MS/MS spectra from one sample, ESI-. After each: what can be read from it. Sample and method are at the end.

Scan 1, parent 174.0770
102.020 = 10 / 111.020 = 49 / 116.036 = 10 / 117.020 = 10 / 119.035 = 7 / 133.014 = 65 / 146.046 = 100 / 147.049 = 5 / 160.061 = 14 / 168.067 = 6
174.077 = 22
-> Ion C7H12NO4-, likely [M-H]- of C7H13NO4; structure open. Estimated probability 0.74.
Fragment ions: 174.077: precursor; 160.061: C6H10NO4- (loss of CH2); 146.046: C5H8NO4- (loss of C2H4); 119.035: C4H7O4- (loss of C3H5N); 117.020: C4H5O4- (loss of C3H7N); 116.036: C4H6NO3- (loss of C3H6O); 102.020: C3H4NO3- (loss of C4H8O)

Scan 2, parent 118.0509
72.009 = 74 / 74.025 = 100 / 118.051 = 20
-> [M-H]- of C4H9NO3; a weak lead is threonine, CC(O)C(N)C(=O)O or something close to it. Likely class: Carboxylic acids and derivatives. Estimated probability 0.63.
Fragment ions: 118.051: precursor; 74.025: C2H4NO2- (loss of C2H4O); 72.009: C2H2NO2- (loss of C2H6O)
Candidates for C4H9NO3 [M-H]-, with the chance of each: 0.47 threonine, CC(O)C(N)C(=O)O; 0.53 other

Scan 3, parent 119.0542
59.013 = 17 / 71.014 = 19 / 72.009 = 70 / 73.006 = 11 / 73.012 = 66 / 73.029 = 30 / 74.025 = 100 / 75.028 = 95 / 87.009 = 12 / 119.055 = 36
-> Likely threonine, CC(O)C(N)C(=O)O (C4H9NO3, [M-H]-). What was isolated is the M+1 isotope of that ion. Estimated probability 0.79.

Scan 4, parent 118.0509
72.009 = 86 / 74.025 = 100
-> [M-H]- of C4H9NO3; a weak lead is threonine, CC(O)C(N)C(=O)O or something close to it. Likely class: Carboxylic acids and derivatives. Estimated probability 0.63.
Fragment ions: 74.025: C2H4NO2- (loss of C2H4O); 72.009: C2H2NO2- (loss of C2H6O)
Candidates for C4H9NO3 [M-H]-, with the chance of each: 0.47 threonine, CC(O)C(N)C(=O)O; 0.53 other

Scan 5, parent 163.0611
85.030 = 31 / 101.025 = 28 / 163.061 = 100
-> Ion formula C6H11O5-; adduct and structure open. Estimated probability 1.00.
Fragment ions: 163.061: precursor; 101.025: C4H5O3- (loss of C2H6O2); 85.030: C4H5O2- (loss of C2H6O3)

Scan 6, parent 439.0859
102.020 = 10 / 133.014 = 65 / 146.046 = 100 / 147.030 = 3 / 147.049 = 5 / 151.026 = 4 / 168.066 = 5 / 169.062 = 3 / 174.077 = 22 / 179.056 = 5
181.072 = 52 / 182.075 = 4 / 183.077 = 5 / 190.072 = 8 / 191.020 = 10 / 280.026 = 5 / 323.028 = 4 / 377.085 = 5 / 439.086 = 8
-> Ion formula C12H24O15P-; adduct and structure open. A better scan would help confirm this. Some main peaks are unassigned, so the spectrum may be mixed.

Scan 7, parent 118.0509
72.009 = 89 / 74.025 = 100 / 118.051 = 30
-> [M-H]- of C4H9NO3; a weak lead is threonine, CC(O)C(N)C(=O)O or something close to it. Likely class: Carboxylic acids and derivatives. Estimated probability 0.63.
Fragment ions: 118.051: precursor; 74.025: C2H4NO2- (loss of C2H4O); 72.009: C2H2NO2- (loss of C2H6O)
Candidates for C4H9NO3 [M-H]-, with the chance of each: 0.47 threonine, CC(O)C(N)C(=O)O; 0.53 other

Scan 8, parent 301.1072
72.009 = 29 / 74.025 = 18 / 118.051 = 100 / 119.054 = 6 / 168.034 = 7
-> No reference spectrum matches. Formula candidates: C11H18N4O4P- (85% of fragment height); C9H21N2O7S- (91% of fragment height). By mass alone: 118.051 C4H8NO3-, 74.025 C2H4NO2-, 72.009 C2H2NO2-.

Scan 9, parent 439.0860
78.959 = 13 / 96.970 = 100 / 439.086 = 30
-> Ion C12H24O15P-, likely [M-H]- of C12H25O15P; structure open. Estimated probability 0.98.
Fragment ions: 439.086: precursor; 96.970: H2O4P-; 78.959: O3P-
Candidates for C12H25O15P [M-H]-, with the chance of each: 0.07 O=P(O)(O)OC(O)C(O)C(O)C(O)C(O)COC1OC(CO)C(O)C(O)C1O (in silico); 0.03 O=P(O)(O)OCC(O)C(O)C(O)C(O)C(O)OCC1OC(O)C(O)C(O)C1O (in silico); 0.90 other

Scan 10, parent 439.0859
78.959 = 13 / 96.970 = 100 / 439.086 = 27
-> Ion C12H24O15P-, likely [M-H]- of C12H25O15P; structure open. Estimated probability 0.98.
Fragment ions: 439.086: precursor; 96.970: H2O4P-; 78.959: O3P-
Candidates for C12H25O15P [M-H]-, with the chance of each: 0.07 O=P(O)(O)OC(O)C(O)C(O)C(O)C(O)COC1OC(CO)C(O)C(O)C1O (in silico); 0.03 O=P(O)(O)OCC(O)C(O)C(O)C(O)C(O)OCC1OC(O)C(O)C(O)C1O (in silico); 0.90 other

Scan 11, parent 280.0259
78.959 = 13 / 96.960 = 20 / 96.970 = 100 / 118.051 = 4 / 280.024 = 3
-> Likely inorganic or metal-containing ion. Estimated probability 0.80.

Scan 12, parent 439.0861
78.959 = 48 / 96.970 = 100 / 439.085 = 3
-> Best ion formula, uncertain: C12H24O15P-. Estimated probability 0.67.
Fragment ions: 439.085: precursor; 96.970: H2O4P-; 78.959: O3P-

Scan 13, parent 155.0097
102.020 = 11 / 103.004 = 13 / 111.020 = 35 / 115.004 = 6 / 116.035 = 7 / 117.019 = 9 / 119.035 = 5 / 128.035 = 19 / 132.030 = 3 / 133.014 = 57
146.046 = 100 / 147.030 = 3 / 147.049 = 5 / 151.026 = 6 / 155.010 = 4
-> Ion C5H3N2O4-, likely [M-H]- of C5H4N2O4; structure open. Some main peaks are unassigned, so the spectrum may be mixed.

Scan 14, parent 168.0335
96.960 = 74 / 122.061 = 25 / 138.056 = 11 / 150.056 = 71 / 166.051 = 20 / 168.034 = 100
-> Ion formula C4H10NO4S-; adduct and structure open. A better scan would help confirm this.

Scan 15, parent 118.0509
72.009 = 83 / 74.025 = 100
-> [M-H]- of C4H9NO3; a weak lead is threonine, CC(O)C(N)C(=O)O or something close to it. Likely class: Carboxylic acids and derivatives. Estimated probability 0.63.
Fragment ions: 74.025: C2H4NO2- (loss of C2H4O); 72.009: C2H2NO2- (loss of C2H6O)
Candidates for C4H9NO3 [M-H]-, with the chance of each: 0.47 threonine, CC(O)C(N)C(=O)O; 0.53 other
